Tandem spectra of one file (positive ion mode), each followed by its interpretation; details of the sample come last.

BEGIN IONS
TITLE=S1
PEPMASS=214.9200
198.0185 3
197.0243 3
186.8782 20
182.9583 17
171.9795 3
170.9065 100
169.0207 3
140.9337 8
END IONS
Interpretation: Reads as inorganic or metal-containing ion. Elutes at 1.6 min.

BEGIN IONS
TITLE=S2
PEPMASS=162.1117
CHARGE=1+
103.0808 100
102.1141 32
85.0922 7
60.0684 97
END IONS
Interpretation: Tentative composition C7H16NO3+. A better scan would help confirm this. Some main peaks are unassigned, so the spectrum may be mixed. Elutes at 1.9 min.

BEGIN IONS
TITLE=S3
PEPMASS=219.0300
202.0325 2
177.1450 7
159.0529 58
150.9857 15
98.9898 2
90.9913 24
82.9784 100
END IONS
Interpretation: Reads as inorganic or metal-containing ion. A better scan would help confirm this. Elutes at 1.8 min.

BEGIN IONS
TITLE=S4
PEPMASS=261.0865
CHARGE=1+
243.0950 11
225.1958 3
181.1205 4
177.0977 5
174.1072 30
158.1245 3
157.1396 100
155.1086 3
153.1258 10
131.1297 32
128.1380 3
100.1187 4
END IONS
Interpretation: Ion formula C8H18N2NaO4S+; adduct and structure open. A better scan would help confirm this. Some main peaks are unassigned, so the spectrum may be mixed. Elutes at 1.9 min.

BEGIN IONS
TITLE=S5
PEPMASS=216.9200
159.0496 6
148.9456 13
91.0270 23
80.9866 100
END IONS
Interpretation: Reads as inorganic or metal-containing ion. A better scan would help confirm this. Elutes at 1.8 min.

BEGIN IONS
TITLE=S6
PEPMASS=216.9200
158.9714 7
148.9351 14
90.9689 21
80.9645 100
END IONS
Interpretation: Reads as inorganic or metal-containing ion. Elutes at 1.8 min.

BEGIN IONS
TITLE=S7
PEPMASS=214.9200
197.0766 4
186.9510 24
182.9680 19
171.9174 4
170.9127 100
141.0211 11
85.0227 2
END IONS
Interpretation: Reads as inorganic or metal-containing ion. Elutes at 1.6 min.

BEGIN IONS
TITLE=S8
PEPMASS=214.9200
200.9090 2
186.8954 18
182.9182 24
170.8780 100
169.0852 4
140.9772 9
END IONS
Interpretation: Reads as inorganic or metal-containing ion. Elutes at 1.6 min.

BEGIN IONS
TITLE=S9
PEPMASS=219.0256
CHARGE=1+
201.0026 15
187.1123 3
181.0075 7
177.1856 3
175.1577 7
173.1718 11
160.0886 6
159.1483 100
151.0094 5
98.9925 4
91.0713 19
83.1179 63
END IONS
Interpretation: Reads as inorganic or metal-containing ion. A better scan would help confirm this. Elutes at 1.9 min.

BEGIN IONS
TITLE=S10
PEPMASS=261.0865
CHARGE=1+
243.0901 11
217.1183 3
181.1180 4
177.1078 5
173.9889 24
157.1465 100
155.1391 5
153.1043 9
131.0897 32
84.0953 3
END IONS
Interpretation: Ion formula C8H18N2NaO4S+; adduct and structure open. A better scan would help confirm this. Some main peaks are unassigned, so the spectrum may be mixed. Elutes at 1.9 min.

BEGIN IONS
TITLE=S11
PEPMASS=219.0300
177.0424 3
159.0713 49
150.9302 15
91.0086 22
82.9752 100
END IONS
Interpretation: Reads as inorganic or metal-containing ion. A better scan would help confirm this. Elutes at 1.8 min.

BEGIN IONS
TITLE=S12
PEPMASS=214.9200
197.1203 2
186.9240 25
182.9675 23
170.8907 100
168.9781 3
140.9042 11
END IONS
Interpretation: Reads as inorganic or metal-containing ion. A better scan would help confirm this. Elutes at 1.6 min.

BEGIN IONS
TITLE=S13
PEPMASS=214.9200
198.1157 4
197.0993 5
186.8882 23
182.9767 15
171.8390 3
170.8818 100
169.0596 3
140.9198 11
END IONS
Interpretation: Reads as inorganic or metal-containing ion. Elutes at 1.7 min.

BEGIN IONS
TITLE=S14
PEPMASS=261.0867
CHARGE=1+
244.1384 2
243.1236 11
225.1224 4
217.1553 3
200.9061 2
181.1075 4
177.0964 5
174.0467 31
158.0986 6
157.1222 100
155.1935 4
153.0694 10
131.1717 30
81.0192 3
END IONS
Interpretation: Ion formula C8H18N2NaO4S+; adduct and structure open. A better scan would help confirm this. Some main peaks are unassigned, so the spectrum may be mixed. Elutes at 1.9 min.

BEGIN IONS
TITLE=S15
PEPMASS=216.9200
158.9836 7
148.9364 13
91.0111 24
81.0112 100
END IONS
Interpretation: Reads as inorganic or metal-containing ion. A better scan would help confirm this. Elutes at 1.7 min.

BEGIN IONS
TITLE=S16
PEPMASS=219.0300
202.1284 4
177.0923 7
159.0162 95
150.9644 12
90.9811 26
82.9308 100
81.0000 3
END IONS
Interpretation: Reads as inorganic or metal-containing ion. A better scan would help confirm this. Elutes at 1.8 min.

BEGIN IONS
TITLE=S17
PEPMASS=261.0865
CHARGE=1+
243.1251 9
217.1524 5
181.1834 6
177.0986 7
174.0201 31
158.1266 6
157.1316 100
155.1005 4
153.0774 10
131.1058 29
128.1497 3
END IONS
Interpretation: Ion formula C8H18N2NaO4S+; adduct and structure open. A better scan would help confirm this. Elutes at 1.8 min.

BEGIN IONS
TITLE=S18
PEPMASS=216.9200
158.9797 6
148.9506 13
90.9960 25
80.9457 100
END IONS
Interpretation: Reads as inorganic or metal-containing ion. Elutes at 1.8 min.

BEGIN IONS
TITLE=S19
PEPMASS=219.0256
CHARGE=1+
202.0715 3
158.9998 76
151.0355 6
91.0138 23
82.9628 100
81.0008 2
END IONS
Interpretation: Reads as inorganic or metal-containing ion. A better scan would help confirm this. Elutes at 1.8 min.

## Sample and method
Organism: Homo sapiens
Instrument: LTQ Orbitrap Velos (Thermo Scientific)
Study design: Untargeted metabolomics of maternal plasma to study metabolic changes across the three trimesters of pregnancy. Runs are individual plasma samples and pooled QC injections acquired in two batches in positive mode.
Sample: material: maternal plasma
Title: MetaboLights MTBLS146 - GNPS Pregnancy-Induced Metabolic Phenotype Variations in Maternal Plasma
